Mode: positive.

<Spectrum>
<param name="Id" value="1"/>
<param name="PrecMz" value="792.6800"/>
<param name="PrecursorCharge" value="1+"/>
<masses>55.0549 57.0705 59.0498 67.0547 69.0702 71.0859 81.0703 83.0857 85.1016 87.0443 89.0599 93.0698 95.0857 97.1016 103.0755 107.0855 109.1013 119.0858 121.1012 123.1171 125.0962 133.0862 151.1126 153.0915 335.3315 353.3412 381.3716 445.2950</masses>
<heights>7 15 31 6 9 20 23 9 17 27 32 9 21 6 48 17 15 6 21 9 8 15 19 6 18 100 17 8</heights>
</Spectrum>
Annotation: By mass alone: 151.1126 C10H15O+, 123.1171 C9H15+, 119.0858 C9H11+, 109.1013 C8H13+, 107.0855 C8H11+, 97.1016 C7H13+, 95.0857 C7H11+, 93.0698 C7H9+, 89.0599 C4H9O2+, 87.0443 C4H7O2+, 85.1016 C6H13+, 83.0857 C6H11+, 81.0703 C6H9+, 71.0859 C5H11+, 69.0702 C5H9+, 67.0547 C5H7+, 59.0498 C3H7O+, 57.0705 C4H9+, 55.0549 C4H7+. tR 444 s.

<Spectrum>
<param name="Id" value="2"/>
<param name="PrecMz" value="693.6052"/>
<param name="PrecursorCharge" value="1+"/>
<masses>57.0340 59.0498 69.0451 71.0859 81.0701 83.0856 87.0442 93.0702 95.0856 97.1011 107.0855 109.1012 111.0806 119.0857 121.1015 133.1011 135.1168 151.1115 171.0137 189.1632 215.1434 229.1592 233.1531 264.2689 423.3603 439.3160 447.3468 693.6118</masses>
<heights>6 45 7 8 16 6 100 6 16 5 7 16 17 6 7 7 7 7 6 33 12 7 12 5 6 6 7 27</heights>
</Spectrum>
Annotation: Best ion formula, uncertain: C43H81O6+. This ion alone may not settle the call. Confidence 0.56. tR 458 s.
Annotated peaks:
- m/z 57.0340 C3H5O+
- m/z 59.0498 C3H7O+
- m/z 71.0859 C5H11+
- m/z 81.0701 C6H9+
- m/z 83.0856 C6H11+
- m/z 87.0442 C4H7O2+
- m/z 93.0702 C7H9+
- m/z 95.0856 C7H11+
- m/z 97.1011 C7H13+
- m/z 107.0855 C8H11+
- m/z 109.1012 C8H13+
- m/z 111.0806 C7H11O+
- m/z 119.0857 C9H11+
- m/z 135.1168 C10H15+
- m/z 151.1115 C10H15O+
- m/z 189.1632 C14H21+
- m/z 215.1434 C15H19O+
- m/z 229.1592 C16H21O+
- m/z 233.1531 C15H21O2+
- m/z 693.6118 C43H81O6+ (precursor)

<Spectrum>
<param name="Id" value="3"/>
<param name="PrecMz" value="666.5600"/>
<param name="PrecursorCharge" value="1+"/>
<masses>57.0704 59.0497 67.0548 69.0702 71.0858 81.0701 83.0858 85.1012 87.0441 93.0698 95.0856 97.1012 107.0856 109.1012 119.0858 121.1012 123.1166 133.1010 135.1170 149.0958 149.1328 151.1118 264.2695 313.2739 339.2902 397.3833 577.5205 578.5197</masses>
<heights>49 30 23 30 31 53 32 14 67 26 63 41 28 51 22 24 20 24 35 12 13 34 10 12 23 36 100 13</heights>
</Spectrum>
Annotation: By mass alone: 149.1328 C11H17+, 135.1170 C10H15+, 123.1166 C9H15+, 119.0858 C9H11+, 109.1012 C8H13+, 107.0856 C8H11+, 97.1012 C7H13+, 95.0856 C7H11+, 93.0698 C7H9+, 87.0441 C4H7O2+, 85.1012 C6H13+, 83.0858 C6H11+, 81.0701 C6H9+, 71.0858 C5H11+, 69.0702 C5H9+, 67.0548 C5H7+, 59.0497 C3H7O+, 57.0704 C4H9+. Candidate ion formulas, none certain: C40H77NO4P+, score 0.09. tR 451 s.

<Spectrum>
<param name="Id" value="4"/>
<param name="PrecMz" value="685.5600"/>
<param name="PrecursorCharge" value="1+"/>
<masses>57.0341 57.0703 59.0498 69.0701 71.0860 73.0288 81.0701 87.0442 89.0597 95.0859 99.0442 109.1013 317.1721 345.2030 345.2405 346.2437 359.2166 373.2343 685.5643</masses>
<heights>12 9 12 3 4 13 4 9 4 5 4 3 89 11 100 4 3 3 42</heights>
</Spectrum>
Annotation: By mass alone: 87.0442 C4H7O2+, 73.0288 C3H5O2+, 59.0498 C3H7O+, 57.0703 C4H9+, 57.0341 C3H5O+. Candidate ion formulas, none certain: C38H78NaO8+, score 0.17. tR 443 s.

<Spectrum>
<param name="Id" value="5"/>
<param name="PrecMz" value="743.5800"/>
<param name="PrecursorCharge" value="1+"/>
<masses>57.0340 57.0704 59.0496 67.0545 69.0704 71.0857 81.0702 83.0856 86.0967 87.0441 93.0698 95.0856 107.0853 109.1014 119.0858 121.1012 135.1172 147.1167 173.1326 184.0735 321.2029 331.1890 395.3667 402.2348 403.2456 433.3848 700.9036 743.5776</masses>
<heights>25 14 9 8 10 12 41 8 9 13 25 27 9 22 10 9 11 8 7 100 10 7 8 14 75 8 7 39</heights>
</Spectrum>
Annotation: By mass alone: 173.1326 C13H17+, 147.1167 C11H15+, 135.1172 C10H15+, 119.0858 C9H11+, 109.1014 C8H13+, 107.0853 C8H11+, 95.0856 C7H11+, 93.0698 C7H9+, 87.0441 C4H7O2+, 86.0967 C5H12N+, 83.0856 C6H11+, 81.0702 C6H9+, 71.0857 C5H11+, 69.0704 C5H9+, 67.0545 C5H7+, 59.0496 C3H7O+, 57.0704 C4H9+, 57.0340 C3H5O+. tR 445 s.

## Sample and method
Organism or sample type: Homo sapiens
Acquired on: Q Exactive
Method: C18 positive ESI, Q Exactive
Clinical group: healthy
Material: vagina
Extract: ethanol-water (9:1)
Study: Amerindians UrbanizationGradient
